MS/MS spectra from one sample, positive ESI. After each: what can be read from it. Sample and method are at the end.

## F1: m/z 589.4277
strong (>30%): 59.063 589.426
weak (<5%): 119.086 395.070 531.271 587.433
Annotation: Composition C30H62NaO9+; not identified further. Another ion of the same compound would help confirm this. RT 2.4 min.

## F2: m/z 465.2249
strong (>30%): 405.166 [C23H26NaO5+] 465.223 [C26H34NaO6+ precursor]
medium (5-30%): 392.112 448.176
weak (<5%): 133.066 [C9H9O+] 161.039 162.039 233.120 331.133 [C20H20NaO3+] 335.041 335.059 377.081 391.108 433.147
Annotation: Ion C26H34NaO6+, likely [M+Na]+ of C26H34O6; structure open. Another ion of the same compound would help confirm this. RT 1.4 min.

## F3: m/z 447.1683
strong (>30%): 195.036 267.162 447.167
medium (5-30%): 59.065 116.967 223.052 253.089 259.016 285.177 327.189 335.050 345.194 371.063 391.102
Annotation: Tentative formulas, best first: C21H27N4O5S+ (score 0.11, explains 68%). RT 1.5 min.

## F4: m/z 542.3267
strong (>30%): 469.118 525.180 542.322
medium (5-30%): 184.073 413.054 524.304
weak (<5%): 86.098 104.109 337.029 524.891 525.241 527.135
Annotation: Ion formula probably C28H49NO7P+. This scan alone may not settle the call. Some main peaks are unassigned, so the spectrum may be mixed. RT 1.0 min.

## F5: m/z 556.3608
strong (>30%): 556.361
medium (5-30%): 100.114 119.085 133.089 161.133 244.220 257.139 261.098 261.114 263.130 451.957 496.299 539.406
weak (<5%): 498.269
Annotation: By mass alone: 161.133 C12H17+, 119.085 C9H11+. Tentative formulas, best first: C26H55NO9P+ (score 0.19, explains 54%). RT 1.1 min.

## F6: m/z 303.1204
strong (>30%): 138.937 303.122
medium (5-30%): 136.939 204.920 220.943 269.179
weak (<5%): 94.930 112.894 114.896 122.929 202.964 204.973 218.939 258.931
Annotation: Ion formula probably C15H20NaO5+. Another ion of the same compound would help confirm this. RT 0.5 min.

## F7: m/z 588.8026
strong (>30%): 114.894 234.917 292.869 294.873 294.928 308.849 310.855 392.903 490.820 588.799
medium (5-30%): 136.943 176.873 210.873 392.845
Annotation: Likely inorganic or metal-containing ion. RT 0.4 min.

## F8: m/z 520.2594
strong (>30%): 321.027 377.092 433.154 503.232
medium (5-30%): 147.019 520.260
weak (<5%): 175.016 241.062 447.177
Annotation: Tentative formulas, best first: C29H38F3NO2P+ (score 0.14, explains 89%). RT 2.6 min.

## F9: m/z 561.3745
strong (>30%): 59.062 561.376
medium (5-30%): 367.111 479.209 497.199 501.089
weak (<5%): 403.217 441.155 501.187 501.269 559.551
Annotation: Ion formula probably C28H58KO8+. Another ion of the same compound would help confirm this. RT 2.5 min.

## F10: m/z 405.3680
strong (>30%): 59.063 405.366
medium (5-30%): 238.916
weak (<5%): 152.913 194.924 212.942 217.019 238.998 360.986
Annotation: Composition C22H49N2O4+; not identified further. Another ion of the same compound would help confirm this. RT 2.8 min.

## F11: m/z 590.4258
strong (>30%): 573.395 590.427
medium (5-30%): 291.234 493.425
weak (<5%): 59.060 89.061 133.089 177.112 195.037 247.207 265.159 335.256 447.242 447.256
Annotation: Ion formula probably C31H60NO9+. The call may need more than this one scan. RT 1.5 min.

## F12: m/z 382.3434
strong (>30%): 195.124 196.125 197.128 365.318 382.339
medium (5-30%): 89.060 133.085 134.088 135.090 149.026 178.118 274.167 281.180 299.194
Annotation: Ion formula probably C20H46NO5+. What was isolated is the M+2 isotope of that ion. RT 1.8 min.

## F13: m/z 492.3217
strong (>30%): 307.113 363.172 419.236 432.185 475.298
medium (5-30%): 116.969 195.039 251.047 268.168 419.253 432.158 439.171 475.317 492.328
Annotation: Precursor loses NH3 to 475.298. Tentative formulas, best first: C27H46N3O3S+ (score 0.26, explains 61%). RT 1.4 min.

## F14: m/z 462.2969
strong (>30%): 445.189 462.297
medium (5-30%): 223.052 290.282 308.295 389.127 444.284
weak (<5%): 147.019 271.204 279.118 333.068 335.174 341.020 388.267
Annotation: Ion formula probably C23H45NO6P+. Another ion of the same compound would help confirm this. RT 1.7 min.

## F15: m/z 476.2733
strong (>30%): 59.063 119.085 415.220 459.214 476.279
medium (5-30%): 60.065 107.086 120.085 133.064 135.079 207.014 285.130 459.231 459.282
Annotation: By mass alone: 119.085 C9H11+, 107.086 C8H11+. RT 0.7 min.

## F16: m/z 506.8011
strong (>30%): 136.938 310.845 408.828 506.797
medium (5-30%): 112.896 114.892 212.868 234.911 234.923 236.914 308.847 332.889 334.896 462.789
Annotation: Likely inorganic or metal-containing ion. RT 0.4 min.

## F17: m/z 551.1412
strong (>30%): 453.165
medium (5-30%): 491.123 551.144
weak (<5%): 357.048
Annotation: Precursor loses C2H4O2 to 491.123, H3PO4 to 453.165. RT 0.8 min.

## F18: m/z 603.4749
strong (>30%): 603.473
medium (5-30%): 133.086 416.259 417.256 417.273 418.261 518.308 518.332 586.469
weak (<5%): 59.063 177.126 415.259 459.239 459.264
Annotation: Not annotated. RT 1.6 min.

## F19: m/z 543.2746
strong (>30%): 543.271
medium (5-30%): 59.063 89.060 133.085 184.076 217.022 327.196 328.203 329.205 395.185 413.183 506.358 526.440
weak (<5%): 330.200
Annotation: By mass alone: 89.060 C4H9O2+. RT 2.4 min.

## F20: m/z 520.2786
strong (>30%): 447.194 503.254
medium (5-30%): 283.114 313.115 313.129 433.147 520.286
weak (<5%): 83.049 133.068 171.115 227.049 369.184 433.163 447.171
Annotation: Precursor loses NH3 to 503.254. RT 2.1 min.

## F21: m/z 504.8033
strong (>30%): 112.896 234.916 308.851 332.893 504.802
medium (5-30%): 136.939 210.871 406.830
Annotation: Likely inorganic or metal-containing ion. RT 0.4 min.

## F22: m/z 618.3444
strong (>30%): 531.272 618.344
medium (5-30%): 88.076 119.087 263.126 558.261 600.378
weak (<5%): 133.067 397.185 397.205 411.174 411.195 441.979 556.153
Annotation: By mass alone: 119.087 C9H11+, 88.076 C4H10NO+. RT 2.8 min.

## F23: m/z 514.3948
strong (>30%): 100.112 415.214 497.368 [C25H53O9+] 514.395 [C25H56NO9+ precursor]
medium (5-30%): 89.060 [C4H9O2+] 119.086 [C9H11+] 133.086 [C6H13O3+] 177.111 371.229 [C16H35O9+] 413.193 454.163 456.287
weak (<5%): 83.086 [C6H11+] 281.140
Annotation: Ion formula probably C25H56NO9+. This scan alone may not settle the call. RT 0.9 min.

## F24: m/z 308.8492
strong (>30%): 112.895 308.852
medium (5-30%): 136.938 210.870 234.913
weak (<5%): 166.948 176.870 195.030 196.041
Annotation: Likely inorganic or metal-containing ion. RT 0.5 min.

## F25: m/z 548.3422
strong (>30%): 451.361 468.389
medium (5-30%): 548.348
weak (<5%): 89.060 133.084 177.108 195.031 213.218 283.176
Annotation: Ion formula probably C24H54NO10S+. RT 1.1 min.

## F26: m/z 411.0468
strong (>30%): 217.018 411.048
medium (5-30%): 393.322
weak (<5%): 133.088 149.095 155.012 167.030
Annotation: Tentative formulas, best first: C11H17N4O9P2+ (score 0.13, explains 79%). RT 1.5 min.

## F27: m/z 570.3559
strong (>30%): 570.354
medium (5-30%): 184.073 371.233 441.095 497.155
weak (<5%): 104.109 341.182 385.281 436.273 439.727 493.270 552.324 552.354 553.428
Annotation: Ion C30H53NO7P+, likely [M+H]+ of C30H52NO7P; structure open. RT 1.5 min.

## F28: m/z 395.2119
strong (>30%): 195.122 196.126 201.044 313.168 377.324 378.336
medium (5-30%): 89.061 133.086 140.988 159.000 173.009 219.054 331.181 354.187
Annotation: By mass alone: 173.009 C6H5O6+, 89.061 C4H9O2+. RT 2.3 min.

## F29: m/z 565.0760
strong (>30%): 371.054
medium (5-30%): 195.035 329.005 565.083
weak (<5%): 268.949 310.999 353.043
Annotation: Tentative formulas, best first: C21H26O14PS+ (score 0.10, explains 95%). RT 2.4 min.

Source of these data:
Sample metadata: run type: pooled QC; method: positive ion mode
Title: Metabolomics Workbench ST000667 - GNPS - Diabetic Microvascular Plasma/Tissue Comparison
Keywords: Metabolomics Workbench, ST000667, MS analysis
